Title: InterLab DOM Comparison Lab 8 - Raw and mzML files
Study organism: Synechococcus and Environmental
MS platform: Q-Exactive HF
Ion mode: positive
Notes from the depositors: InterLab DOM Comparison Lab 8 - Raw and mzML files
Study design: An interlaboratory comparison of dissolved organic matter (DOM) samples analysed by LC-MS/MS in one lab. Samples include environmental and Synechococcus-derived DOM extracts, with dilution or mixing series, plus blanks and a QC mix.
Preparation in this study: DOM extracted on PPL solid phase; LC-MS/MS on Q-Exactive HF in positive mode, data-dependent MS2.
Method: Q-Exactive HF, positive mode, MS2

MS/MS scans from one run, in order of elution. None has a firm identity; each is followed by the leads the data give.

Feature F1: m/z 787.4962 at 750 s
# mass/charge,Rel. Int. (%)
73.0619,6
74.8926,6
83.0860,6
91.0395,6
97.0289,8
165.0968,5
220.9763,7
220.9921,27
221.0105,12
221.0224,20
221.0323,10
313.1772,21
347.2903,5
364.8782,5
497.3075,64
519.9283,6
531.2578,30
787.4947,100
Small ions: 97.0289 C5H5O2+, 91.0395 C3H7O3+, 83.0860 C6H11+.

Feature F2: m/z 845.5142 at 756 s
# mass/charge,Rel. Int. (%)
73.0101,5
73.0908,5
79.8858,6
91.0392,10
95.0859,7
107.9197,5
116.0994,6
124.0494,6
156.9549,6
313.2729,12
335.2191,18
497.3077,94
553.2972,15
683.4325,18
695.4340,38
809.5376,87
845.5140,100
Precursor loses HCl to 809.5376. Small ions: 95.0859 C7H11+, 91.0392 C3H7O3+.

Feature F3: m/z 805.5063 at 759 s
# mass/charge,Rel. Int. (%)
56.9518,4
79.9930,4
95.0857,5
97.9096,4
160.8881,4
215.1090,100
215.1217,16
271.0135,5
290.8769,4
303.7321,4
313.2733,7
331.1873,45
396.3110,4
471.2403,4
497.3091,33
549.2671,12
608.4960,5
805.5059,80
Ion formula C43H74NaO12+; adduct and structure open. This scan alone may not settle the call.

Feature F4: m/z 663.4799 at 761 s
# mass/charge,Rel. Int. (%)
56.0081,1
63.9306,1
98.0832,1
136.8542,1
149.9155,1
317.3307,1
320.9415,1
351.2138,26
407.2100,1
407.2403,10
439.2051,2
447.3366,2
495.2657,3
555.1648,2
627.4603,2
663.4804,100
Tentative composition C37H68NaO8+.
Fragment ions: 351.2138: C18H32NaO5+; 407.2403: C21H36NaO6+; 663.4804: precursor

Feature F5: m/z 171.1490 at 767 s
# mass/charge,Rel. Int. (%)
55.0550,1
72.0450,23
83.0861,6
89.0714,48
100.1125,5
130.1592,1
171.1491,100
Likely formula C9H18N2O ([M+H]+, ion C9H19N2O+).
Chance of each structure for C9H18N2O [M+H]+: 3-Cyclohexyl-1,1-dimethylurea, CN(C)C(=O)NC1CCCCC1 (28%); not listed (72%)
Fragment ions: 72.0450: C3H6NO+; 83.0861: C6H11+; 89.0714: C3H9N2O+; 100.1125: C6H14N+; 171.1491: precursor

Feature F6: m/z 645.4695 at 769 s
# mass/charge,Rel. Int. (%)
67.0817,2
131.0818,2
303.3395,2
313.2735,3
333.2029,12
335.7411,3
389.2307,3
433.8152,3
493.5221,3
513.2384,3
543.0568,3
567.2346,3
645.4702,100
Tentative composition C37H66NaO7+.

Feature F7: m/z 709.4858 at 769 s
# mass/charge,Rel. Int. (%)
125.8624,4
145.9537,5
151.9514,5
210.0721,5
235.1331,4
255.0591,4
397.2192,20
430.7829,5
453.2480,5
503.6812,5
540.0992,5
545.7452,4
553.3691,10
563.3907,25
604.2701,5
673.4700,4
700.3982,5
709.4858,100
Tentative composition C38H70NaO10+. This ion alone may not settle the call.

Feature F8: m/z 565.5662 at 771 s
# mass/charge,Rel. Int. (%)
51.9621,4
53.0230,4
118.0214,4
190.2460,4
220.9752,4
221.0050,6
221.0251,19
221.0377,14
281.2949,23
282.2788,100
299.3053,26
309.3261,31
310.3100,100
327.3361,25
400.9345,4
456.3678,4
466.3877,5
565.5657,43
[M+H]+ of C36H72N2O2; probably N-[2-(hexadecanoylamino)ethyl]octadecanamide, CCCCCCCCCCCCCCCCCC(=O)NCCNC(=O)CCCCCCCCCCCCCCC or a near isomer.
Chance of each structure for C36H72N2O2 [M+H]+: N-[2-(hexadecanoylamino)ethyl]octadecanamide, CCCCCCCCCCCCCCCCCC(=O)NCCNC(=O)CCCCCCCCCCCCCCC (72%); not listed (28%)
Fragment ions: 281.2949: C18H37N2+; 282.2788: C18H36NO+; 299.3053: C18H39N2O+; 309.3261: C20H41N2+; 310.3100: C20H40NO+; 565.5657: precursor

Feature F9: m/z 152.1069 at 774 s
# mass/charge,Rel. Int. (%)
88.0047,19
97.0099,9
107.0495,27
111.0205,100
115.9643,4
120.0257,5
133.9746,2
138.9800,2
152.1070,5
Tentative composition C9H14NO+. Some main peaks are unassigned, so the spectrum may be mixed.

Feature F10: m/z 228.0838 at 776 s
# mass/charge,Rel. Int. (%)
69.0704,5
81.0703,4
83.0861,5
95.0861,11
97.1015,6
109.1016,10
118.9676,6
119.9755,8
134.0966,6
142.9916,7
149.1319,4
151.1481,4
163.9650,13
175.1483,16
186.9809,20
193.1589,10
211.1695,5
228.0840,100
Small ions: 69.0704 C5H9+.

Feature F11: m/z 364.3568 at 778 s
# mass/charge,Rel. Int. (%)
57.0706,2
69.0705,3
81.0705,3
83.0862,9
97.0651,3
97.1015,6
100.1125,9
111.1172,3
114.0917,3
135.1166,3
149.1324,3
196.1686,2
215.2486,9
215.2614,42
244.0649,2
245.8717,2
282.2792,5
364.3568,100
Ion formula C24H46NO+; adduct and structure open. This scan alone may not settle the call.

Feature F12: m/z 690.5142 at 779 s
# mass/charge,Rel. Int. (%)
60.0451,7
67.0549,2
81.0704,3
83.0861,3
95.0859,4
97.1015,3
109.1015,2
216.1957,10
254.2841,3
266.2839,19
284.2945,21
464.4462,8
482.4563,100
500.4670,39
Probably HexCer 31:1;O4, C37H71NO10, as [M+H]+.
Fragment ions: 60.0451: C2H6NO+; 95.0859: C7H11+; 216.1957: C12H26NO2+; 266.2839: C18H36N+; 284.2945: C18H38NO+; 464.4462: C30H58NO2+; 482.4563: C30H60NO3+; 500.4670: C30H62NO4+

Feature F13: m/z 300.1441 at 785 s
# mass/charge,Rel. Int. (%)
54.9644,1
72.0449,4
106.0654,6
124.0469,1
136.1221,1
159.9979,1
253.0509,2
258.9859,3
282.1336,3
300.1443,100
Tentative composition C14H22NO6+.
Fragment ions: 72.0449: C3H6NO+; 106.0654: C7H8N+; 282.1336: C14H20NO5+; 300.1443: precursor

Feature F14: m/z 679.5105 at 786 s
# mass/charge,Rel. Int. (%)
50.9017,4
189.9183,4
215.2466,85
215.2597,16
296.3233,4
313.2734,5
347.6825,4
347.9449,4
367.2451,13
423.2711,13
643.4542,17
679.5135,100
Reads as inorganic or metal-containing ion. This scan alone may not settle the call.

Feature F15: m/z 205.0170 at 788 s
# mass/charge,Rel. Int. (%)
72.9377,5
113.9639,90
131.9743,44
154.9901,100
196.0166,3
Likely iron adduct ion: FeC7H9N4+.
